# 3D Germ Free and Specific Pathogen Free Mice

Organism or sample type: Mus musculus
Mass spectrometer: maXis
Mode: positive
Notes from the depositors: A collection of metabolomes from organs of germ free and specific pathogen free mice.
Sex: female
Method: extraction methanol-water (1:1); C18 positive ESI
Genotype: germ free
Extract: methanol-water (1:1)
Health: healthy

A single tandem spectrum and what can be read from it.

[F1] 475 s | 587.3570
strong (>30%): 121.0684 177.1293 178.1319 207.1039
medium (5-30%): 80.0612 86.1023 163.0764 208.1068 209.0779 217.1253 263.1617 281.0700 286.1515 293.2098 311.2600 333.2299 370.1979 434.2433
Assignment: Ion formula probably C34H51O8+. Another ion of the same compound would help confirm this. Some main peaks are unassigned, so the spectrum may be mixed.
